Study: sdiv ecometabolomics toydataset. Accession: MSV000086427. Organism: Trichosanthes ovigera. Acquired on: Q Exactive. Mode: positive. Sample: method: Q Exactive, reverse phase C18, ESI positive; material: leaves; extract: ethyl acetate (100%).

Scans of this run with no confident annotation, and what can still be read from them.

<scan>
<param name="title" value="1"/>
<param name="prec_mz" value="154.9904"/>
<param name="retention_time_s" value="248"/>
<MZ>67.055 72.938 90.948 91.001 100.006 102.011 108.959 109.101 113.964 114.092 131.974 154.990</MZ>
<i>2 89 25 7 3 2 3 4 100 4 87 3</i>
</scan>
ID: Likely inorganic or metal-containing ion. Estimated probability 0.80.

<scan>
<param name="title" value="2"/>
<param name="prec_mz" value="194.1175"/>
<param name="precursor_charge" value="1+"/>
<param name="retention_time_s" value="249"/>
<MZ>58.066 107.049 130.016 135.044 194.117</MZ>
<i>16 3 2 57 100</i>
<ion>"C3H8N+ (loss of C8H8O2)" "C7H7O+ (loss of C4H9NO)" "" "C8H7O2+ (loss of C3H9N)" "precursor"</ion>
</scan>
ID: Likely formula C11H16NO2 ([M]+, ion C11H16NO2+). Estimated probability 0.88.
Structure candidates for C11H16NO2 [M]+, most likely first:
(4-carboxyphenyl)methyl-trimethylazanium, C[N+](C)(C)Cc1ccc(C(=O)O)cc1 0.57
(3-carboxyphenyl)methyl-trimethylazanium, C[N+](C)(C)Cc1cccc(C(=O)O)c1 0.06
other 0.37

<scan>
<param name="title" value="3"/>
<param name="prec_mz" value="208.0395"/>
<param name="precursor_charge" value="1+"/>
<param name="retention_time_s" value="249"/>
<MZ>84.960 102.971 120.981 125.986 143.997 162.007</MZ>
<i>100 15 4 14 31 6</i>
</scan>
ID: Reads as calcium adduct ion (CaC7H10N3O2+). Estimated probability 0.80.

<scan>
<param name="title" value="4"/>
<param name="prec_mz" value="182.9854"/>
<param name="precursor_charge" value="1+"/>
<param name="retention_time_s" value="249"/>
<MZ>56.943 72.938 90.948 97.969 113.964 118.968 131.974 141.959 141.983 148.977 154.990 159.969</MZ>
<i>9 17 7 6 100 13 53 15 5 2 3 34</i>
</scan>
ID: Likely inorganic or metal-containing ion. Estimated probability 0.80.

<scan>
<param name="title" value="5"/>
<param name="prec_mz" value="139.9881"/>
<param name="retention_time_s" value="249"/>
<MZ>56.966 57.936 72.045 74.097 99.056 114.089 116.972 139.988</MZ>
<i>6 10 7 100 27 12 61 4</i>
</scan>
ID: Likely inorganic or metal-containing ion. A better scan would help confirm this. Estimated probability 0.77.

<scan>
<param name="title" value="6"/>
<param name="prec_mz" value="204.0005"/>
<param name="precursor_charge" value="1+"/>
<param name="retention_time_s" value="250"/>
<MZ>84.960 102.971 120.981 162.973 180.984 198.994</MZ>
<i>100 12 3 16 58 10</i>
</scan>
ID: Likely inorganic or metal-containing ion. Estimated probability 0.80.

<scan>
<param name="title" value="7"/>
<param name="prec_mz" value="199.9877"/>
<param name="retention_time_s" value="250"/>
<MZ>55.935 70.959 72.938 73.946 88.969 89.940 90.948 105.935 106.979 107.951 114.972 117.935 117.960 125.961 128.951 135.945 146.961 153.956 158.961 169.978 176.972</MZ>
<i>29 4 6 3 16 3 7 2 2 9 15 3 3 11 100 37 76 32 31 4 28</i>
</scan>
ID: Likely inorganic or metal-containing ion. Estimated probability 0.80.

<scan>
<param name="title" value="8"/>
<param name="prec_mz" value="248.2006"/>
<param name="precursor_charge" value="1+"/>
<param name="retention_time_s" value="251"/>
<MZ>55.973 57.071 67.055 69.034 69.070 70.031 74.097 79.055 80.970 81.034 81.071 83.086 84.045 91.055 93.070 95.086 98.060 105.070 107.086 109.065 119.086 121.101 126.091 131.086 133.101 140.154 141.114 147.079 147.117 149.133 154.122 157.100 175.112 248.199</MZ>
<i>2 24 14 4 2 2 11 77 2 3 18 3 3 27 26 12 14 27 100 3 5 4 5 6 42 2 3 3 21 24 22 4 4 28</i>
<ion>"" "C4H9+ (loss of C12H17NO)" "C5H7+ (loss of C11H19NO)" "" "" "" "C4H12N+ (loss of C12H14O)" "C6H7+ (loss of C10H19NO)" "" "" "C6H9+ (loss of C10H17NO)" "" "" "C7H7+ (loss of C9H19NO)" "C7H9+ (loss of C9H17NO)" "C7H11+ (loss of C9H15NO)" "C5H8NO+ (loss of C11H18)" "C8H9+ (loss of C8H17NO)" "C8H11+ (loss of C8H15NO)" "" "C9H11+ (loss of C7H15NO)" "" "C7H12NO+ (loss of C9H14)" "C10H11+ (loss of C6H15NO)" "C10H13+ (loss of C6H13NO)" "" "" "" "C11H15+ (loss of C5H11NO)" "C11H17+ (loss of C5H9NO)" "C9H16NO+ (loss of C7H10)" "" "" "precursor"</ion>
</scan>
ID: Probably FA 12:4 amide of isobutylamine, C16H25NO, as [M+H]+. Estimated probability 0.73.

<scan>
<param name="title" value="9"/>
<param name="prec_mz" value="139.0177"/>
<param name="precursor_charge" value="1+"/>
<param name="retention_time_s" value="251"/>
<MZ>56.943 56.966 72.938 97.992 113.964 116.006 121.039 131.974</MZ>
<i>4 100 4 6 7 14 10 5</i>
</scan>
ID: Reads as calcium adduct ion (CaC4H7N2O+). Estimated probability 0.92.

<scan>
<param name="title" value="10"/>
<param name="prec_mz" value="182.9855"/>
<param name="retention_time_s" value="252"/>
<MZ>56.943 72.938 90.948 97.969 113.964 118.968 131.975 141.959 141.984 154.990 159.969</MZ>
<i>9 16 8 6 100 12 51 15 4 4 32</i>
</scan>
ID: Likely inorganic or metal-containing ion. Estimated probability 0.80.

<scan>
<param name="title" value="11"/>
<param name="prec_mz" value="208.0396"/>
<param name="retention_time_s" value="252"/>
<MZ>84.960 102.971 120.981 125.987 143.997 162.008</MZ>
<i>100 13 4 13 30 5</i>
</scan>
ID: Reads as calcium adduct ion (CaC7H10N3O2+). Estimated probability 0.80.

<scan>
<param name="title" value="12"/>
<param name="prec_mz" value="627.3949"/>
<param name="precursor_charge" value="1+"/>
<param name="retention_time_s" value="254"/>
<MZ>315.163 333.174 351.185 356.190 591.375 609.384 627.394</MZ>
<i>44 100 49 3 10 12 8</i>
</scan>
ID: Precursor loses H2O to 609.384. Candidate ion formulas, none certain: C43H51N2O2+ (score 0.08, explains 94%).

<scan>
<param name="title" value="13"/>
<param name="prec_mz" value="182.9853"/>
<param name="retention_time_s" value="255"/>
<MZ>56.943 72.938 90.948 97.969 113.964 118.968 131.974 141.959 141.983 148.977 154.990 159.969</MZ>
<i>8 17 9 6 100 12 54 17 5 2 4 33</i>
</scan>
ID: Likely inorganic or metal-containing ion. Estimated probability 0.80.

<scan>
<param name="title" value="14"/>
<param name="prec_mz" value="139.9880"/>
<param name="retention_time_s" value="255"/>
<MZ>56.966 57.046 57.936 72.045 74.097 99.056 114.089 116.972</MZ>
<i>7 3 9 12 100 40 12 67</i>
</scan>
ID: Likely inorganic or metal-containing ion. A better scan would help confirm this. Estimated probability 0.78.

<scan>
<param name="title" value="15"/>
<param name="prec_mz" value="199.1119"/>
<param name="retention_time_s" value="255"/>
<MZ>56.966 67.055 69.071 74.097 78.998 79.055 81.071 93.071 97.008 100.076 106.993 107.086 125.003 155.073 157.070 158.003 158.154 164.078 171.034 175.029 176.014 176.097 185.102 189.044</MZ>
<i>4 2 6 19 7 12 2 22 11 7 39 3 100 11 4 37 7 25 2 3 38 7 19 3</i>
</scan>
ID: Not annotated.

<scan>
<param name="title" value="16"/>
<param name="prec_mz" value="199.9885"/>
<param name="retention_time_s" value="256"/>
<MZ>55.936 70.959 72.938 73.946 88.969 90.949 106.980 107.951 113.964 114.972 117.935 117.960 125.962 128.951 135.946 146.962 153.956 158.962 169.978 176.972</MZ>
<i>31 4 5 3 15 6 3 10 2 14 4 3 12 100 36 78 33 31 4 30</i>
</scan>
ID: Likely inorganic or metal-containing ion. Estimated probability 0.80.
